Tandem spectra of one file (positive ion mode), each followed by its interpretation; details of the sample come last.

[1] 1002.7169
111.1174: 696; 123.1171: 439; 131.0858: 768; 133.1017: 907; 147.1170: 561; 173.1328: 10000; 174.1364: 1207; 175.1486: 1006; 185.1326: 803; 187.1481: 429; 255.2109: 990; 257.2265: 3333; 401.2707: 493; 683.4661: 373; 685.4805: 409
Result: By mass alone: 173.1328 C13H17+, 147.1170 C11H15+, 133.1017 C10H13+, 131.0858 C10H11+, 111.1174 C8H15+. No confident formula. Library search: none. Retention 543 s.

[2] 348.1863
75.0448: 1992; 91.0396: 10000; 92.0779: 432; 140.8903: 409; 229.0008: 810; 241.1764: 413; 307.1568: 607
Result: Ion formula probably C12H30NO10+. Estimated probability 0.51. Retention 563 s.
Annotated peaks: 91.0396: C3H7O3+ | 75.0448: C3H7O2+

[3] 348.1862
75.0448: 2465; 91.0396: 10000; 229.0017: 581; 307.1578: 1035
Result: Ion formula probably C12H30NO10+. Estimated probability 0.51. Retention 522 s.
Annotated peaks: 91.0396: C3H7O3+ | 75.0448: C3H7O2+

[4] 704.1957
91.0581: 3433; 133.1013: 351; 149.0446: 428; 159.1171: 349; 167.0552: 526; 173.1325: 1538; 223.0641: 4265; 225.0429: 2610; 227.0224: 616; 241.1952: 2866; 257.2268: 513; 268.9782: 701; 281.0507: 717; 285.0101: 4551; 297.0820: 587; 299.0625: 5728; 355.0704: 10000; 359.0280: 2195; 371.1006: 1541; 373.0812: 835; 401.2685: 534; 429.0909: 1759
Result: Reads as siloxane background ion. Estimated probability 0.95. Retention 508 s.

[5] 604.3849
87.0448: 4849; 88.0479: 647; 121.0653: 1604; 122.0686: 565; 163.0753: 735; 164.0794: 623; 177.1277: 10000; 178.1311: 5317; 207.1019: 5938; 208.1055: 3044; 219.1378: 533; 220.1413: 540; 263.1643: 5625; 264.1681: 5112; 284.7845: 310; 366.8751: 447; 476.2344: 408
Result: [M+NH4]+ of C34H50O8, probably Cc1cc(CCC(=O)OCCOCCOCCOC(=O)CCc2cc(C)c(O)c(C(C)(C)C)c2)cc(C(C)(C)C)c1O. Likely class: Benzene and substituted derivatives. Estimated probability 0.84. Retention 518 s.
Annotated peaks: 263.1643: C16H23O3+ | 219.1378: C14H19O2+ | 207.1019: C12H15O3+ | 177.1277: C12H17O+ | 163.0753: C10H11O2+ | 121.0653: C8H9O+ | 87.0448: C4H7O2+
Candidates for C34H50O8 [M+NH4]+, with the chance of each: Cc1cc(CCC(=O)OCCOCCOCCOC(=O)CCc2cc(C)c(O)c(C(C)(C)C)c2)cc(C(C)(C)C)c1O: 0.84 | none of these: 0.16

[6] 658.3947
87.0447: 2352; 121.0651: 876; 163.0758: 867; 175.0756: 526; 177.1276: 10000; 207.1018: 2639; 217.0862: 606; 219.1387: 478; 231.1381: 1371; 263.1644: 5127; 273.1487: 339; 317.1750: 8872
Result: Ion formula probably C37H56NO9+. Estimated probability 0.66. Retention 473 s.
Annotated peaks: 317.1750: C19H25O4+ | 263.1644: C16H23O3+ | 231.1381: C15H19O2+ | 219.1387: C14H19O2+ | 217.0862: C13H13O3+ | 207.1018: C12H15O3+ | 177.1276: C12H17O+ | 175.0756: C11H11O2+ | 163.0758: C10H11O2+ | 121.0651: C8H9O+ | 87.0447: C4H7O2+

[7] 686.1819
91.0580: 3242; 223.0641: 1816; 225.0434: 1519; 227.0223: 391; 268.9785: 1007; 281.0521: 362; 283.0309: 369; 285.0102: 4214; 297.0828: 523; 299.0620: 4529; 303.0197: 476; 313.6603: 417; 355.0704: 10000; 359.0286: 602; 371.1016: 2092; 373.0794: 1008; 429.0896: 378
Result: Reads as siloxane background ion. Estimated probability 0.95. Retention 608 s.

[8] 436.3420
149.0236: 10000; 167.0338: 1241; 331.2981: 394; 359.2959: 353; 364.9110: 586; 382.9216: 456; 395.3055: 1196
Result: Likely formula C26H42O4 ([M+NH4]+, ion C26H46NO4+). Likely class: Benzene and substituted derivatives. Estimated probability 0.88. Retention 531 s.
Annotated peaks: 395.3055: C23H41NO4+• | 167.0338: C8H7O4+ | 149.0236: C8H5O3+
Candidates for C26H42O4 [M+NH4]+, with the chance of each: Diisononyl phthalate, CC(C)CCCCCCOC(=O)c1ccccc1C(=O)OCCCCCCC(C)C: 0.26 | Octyl decyl phthalate, CCCCCCCCCCOC(=O)c1ccccc1C(=O)OCCCCCCCC: 0.06 | Di(2,6-dimethyl-4-heptyl) phthalate, CC(C)CC(CC(C)C)OC(=O)c1ccccc1C(=O)OC(CC(C)C)CC(C)C: 0.06 | none of these: 0.62

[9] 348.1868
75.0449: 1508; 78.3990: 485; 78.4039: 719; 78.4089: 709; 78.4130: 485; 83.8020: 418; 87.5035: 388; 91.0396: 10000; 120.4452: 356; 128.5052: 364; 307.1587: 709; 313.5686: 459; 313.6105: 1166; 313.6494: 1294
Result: Ion formula probably C12H30NO10+. Estimated probability 0.51. Retention 586 s.
Annotated peaks: 91.0396: C3H7O3+ | 75.0449: C3H7O2+

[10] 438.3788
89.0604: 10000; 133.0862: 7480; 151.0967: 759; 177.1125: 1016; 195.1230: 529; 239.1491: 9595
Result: Likely formula C23H48O6 ([M+NH4]+, ion C23H52NO6+). Likely class: Organooxygen compounds. Estimated probability 0.89. Retention 471 s.
Annotated peaks: 239.1491: C10H23O6+ | 195.1230: C8H19O5+ | 151.0967: C6H15O4+
Candidates for C23H48O6 [M+NH4]+, with the chance of each: 2-[2-[2-[2-(2-tridecoxyethoxy)ethoxy]ethoxy]ethoxy]ethanol, CCCCCCCCCCCCCOCCOCCOCCOCCOCCO: 0.20 | CCCCCCCCCCCC(C)OCCOCCOCCOCCOCCO (in silico): 0.11 | none of these: 0.69

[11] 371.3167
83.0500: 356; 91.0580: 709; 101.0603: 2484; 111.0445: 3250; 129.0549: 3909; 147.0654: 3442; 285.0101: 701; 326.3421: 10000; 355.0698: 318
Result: Likely formula C22H42O4 ([M+H]+, ion C22H43O4+). Likely class: Fatty Acyls. Estimated probability 0.96. Retention 498 s.
Annotated peaks: 147.0654: C6H11O4+ | 129.0549: C6H9O3+ | 111.0445: C6H7O2+ | 101.0603: C5H9O2+
Candidates for C22H42O4 [M+H]+, with the chance of each: Di(2-ethylhexyl) adipate, CCCCC(CC)COC(=O)CCCCC(=O)OCC(CC)CCCC: 0.30 | Dioctyl adipate, CCCCCCCCOC(=O)CCCCC(=O)OCCCCCCCC: 0.11 | none of these: 0.59

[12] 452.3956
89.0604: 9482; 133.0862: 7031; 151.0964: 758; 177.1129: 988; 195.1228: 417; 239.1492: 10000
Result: Likely CCCCCCCCCCCCCCOCCOCCOCCOCCOCCO or a close isomer (C24H50O6, [M+NH4]+). Likely class: Organooxygen compounds. Estimated probability 0.75. Retention 484 s.
Annotated peaks: 239.1492: C10H23O6+ | 195.1228: C8H19O5+ | 151.0964: C6H15O4+
Candidates for C24H50O6 [M+NH4]+, with the chance of each: CCCCCCCCCCCCCCOCCOCCOCCOCCOCCO: 0.75 | none of these: 0.25

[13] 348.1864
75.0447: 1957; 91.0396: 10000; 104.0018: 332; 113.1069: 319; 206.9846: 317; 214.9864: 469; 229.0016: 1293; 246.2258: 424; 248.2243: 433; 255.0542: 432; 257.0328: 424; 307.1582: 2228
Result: By mass alone: 91.0396 C3H7O3+, 75.0447 C3H7O2+. No confident formula. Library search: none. Retention 490 s.

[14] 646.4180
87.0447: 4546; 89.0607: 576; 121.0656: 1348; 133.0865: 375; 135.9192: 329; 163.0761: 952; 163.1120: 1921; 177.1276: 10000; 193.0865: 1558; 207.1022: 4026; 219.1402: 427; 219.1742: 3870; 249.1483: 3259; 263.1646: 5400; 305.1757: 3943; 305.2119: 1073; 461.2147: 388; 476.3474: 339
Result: Formula candidates: C33H60NO11+ (90% of fragment height). If C33H60NO11+: main product ions: 305.2119 C19H29O3+, 305.1757 C18H25O4+, 263.1646 C16H23O3+, 249.1483 C15H21O3+, 219.1742 C15H23O+, 207.1022 C12H15O3+, 193.0865 C11H13O3+, 177.1276 C12H17O+, 163.1120 C11H15O+, 163.0761 C10H11O2+, 121.0656 C8H9O+, 89.0607 C4H9O2+, 87.0447 C4H7O2+. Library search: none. Retention 469 s.

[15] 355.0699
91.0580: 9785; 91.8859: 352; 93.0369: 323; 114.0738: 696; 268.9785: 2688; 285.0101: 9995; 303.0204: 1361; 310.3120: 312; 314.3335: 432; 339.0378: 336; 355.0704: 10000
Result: Reads as siloxane background ion. Estimated probability 0.95. Retention 499 s.

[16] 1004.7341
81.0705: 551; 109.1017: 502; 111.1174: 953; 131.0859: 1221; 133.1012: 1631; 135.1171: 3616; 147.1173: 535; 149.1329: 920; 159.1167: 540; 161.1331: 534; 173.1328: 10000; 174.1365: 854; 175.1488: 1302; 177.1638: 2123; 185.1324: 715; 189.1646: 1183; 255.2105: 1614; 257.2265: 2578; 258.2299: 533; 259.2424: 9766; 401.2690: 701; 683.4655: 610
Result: Ion formula probably C65H98NO7+. Estimated probability 0.54. Retention 590 s.
Annotated peaks: 401.2690: C25H37O4+ | 259.2424: C19H31+ | 257.2265: C19H29+ | 255.2105: C19H27+ | 189.1646: C14H21+ | 185.1324: C14H17+ | 177.1638: C13H21+ | 175.1488: C13H19+ | 173.1328: C13H17+ | 161.1331: C12H17+ | 159.1167: C12H15+ | 149.1329: C11H17+ | 147.1173: C11H15+ | 135.1171: C10H15+ | 133.1012: C10H13+ | 131.0859: C10H11+ | 111.1174: C8H15+ | 109.1017: C8H13+ | 81.0705: C6H9+

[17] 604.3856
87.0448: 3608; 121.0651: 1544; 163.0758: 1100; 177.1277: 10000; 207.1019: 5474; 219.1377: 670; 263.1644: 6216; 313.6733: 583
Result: [M+NH4]+ of C34H50O8, probably Cc1cc(CCC(=O)OCCOCCOCCOC(=O)CCc2cc(C)c(O)c(C(C)(C)C)c2)cc(C(C)(C)C)c1O. Likely class: Benzene and substituted derivatives. Estimated probability 0.84. Retention 598 s.
Annotated peaks: 263.1644: C16H23O3+ | 207.1019: C12H15O3+ | 177.1277: C12H17O+ | 163.0758: C10H11O2+ | 121.0651: C8H9O+ | 87.0448: C4H7O2+
Candidates for C34H50O8 [M+NH4]+, with the chance of each: Cc1cc(CCC(=O)OCCOCCOCCOC(=O)CCc2cc(C)c(O)c(C(C)(C)C)c2)cc(C(C)(C)C)c1O: 0.84 | none of these: 0.16

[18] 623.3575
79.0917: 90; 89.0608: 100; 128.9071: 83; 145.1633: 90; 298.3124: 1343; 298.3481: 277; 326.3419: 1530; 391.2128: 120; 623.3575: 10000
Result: The ion is C35H52NaO8+. Another ion of the same compound would help confirm this. Retention 475 s.

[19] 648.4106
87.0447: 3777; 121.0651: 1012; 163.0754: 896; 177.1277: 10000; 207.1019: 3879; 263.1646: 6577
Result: Tentatively Cc1cc(CCC(=O)OCCOCCOCCOCCOC(=O)CCc2cc(C)c(O)c(C(C)(C)C)c2)cc(C(C)(C)C)c1O (C36H54O9, [M+NH4]+). Likely class: Benzene and substituted derivatives. Estimated probability 0.64. Retention 459 s.
Annotated peaks: 263.1646: C16H23O3+ | 207.1019: C12H15O3+ | 177.1277: C12H17O+ | 163.0754: C10H11O2+ | 121.0651: C8H9O+ | 87.0447: C4H7O2+
Candidates for C36H54O9 [M+NH4]+, with the chance of each: Cc1cc(CCC(=O)OCCOCCOCCOCCOC(=O)CCc2cc(C)c(O)c(C(C)(C)C)c2)cc(C(C)(C)C)c1O: 0.64 | none of these: 0.36

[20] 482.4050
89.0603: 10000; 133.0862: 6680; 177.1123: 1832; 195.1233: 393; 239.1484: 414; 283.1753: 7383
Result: Likely formula C25H52O7 ([M+NH4]+, ion C25H56NO7+). Likely class: Organooxygen compounds. Estimated probability 0.89. Retention 470 s.
Annotated peaks: 283.1753: C12H27O7+
Candidates for C25H52O7 [M+NH4]+, with the chance of each: CCCCCCCCCCCCCOCCOCCOCCOCCOCCOCCO: 0.27 | CCCCCCCCCCCC(C)OCCOCCOCCOCCOCCOCCO (in silico): 0.08 | none of these: 0.65

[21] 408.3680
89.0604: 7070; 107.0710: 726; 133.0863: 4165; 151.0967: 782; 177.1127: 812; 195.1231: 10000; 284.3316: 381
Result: Tentatively 2-[2-[2-(2-tetradecoxyethoxy)ethoxy]ethoxy]ethanol, CCCCCCCCCCCCCCOCCOCCOCCOCCO or a related isomer (C22H46O5, [M+NH4]+). Likely class: Organooxygen compounds. Estimated probability 0.64. Retention 485 s.
Annotated peaks: 195.1231: C8H19O5+ | 151.0967: C6H15O4+ | 107.0710: C4H11O3+
Candidates for C22H46O5 [M+NH4]+, with the chance of each: 2-[2-[2-(2-tetradecoxyethoxy)ethoxy]ethoxy]ethanol, CCCCCCCCCCCCCCOCCOCCOCCOCCO: 0.64 | none of these: 0.36

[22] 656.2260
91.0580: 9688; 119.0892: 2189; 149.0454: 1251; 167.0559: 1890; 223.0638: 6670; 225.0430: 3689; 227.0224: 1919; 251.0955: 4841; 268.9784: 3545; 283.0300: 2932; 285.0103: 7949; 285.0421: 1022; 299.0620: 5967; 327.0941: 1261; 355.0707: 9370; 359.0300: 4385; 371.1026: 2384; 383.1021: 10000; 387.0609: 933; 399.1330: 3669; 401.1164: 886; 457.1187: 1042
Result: Reads as siloxane background ion. Estimated probability 0.95. Retention 540 s.

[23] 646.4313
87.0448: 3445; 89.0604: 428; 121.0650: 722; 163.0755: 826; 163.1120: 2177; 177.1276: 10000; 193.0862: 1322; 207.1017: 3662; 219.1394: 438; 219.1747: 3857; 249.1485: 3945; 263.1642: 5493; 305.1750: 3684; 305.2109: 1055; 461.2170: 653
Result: Formula candidates: C37H60NO8+ (90% of fragment height). If C37H60NO8+: peaks explained: 461.2170 C25H33O8+, 305.2109 C19H29O3+, 305.1750 C18H25O4+, 263.1642 C16H23O3+, 249.1485 C15H21O3+, 219.1747 C15H23O+, 219.1394 C14H19O2+, 207.1017 C12H15O3+, 193.0862 C11H13O3+, 177.1276 C12H17O+, 163.1120 C11H15O+, 163.0755 C10H11O2+, 121.0650 C8H9O+, 87.0448 C4H7O2+. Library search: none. Retention 472 s.

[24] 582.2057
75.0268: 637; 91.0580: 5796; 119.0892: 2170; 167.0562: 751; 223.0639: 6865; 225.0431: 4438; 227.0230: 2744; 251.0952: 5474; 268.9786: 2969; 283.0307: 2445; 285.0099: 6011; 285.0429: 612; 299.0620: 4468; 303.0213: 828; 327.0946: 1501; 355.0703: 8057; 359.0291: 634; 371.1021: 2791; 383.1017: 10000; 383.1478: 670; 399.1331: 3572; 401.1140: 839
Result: Reads as siloxane background ion. Estimated probability 0.95. Retention 516 s.

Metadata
MS platform: Q Exactive
Run type: blank
Project: 10142020 Fe binding compounds
Accession: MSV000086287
